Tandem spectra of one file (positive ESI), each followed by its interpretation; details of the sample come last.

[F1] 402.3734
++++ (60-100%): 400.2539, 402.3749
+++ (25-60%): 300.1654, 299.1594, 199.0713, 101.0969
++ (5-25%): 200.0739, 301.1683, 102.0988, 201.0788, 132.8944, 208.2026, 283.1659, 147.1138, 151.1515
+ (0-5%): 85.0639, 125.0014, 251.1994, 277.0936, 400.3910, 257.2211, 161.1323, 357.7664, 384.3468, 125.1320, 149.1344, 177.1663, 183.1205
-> Best ion formula, uncertain: C27H48NO+. A better scan would help confirm this. Much of the strong signal is not assigned to this ion. Retention 9.4 min.

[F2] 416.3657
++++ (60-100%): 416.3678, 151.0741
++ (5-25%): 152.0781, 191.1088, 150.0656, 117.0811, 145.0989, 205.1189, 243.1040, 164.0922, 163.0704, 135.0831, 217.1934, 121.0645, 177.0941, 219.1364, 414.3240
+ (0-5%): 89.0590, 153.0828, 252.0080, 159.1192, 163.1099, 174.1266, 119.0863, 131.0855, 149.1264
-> Low-mass fragments fit 131.0855 C10H11+, 89.0590 C4H9O2+. No formula scored well. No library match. Retention 9.4 min.

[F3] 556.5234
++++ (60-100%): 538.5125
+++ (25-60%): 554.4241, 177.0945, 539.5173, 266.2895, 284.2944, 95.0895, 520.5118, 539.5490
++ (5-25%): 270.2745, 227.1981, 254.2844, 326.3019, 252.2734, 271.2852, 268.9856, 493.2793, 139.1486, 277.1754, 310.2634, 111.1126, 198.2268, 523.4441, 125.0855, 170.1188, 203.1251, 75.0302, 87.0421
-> Mass differences fit H2O to 538.5125. Low-mass fragments fit 139.1486 C10H19+. No formula scored well. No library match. Retention 9.4 min.

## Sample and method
Species: Homo sapiens
Mass spectrometer: maXis
Study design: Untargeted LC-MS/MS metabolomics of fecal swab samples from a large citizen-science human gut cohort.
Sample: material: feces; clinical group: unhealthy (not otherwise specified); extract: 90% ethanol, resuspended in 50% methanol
Data set: AmericanGut3K dataset
Repository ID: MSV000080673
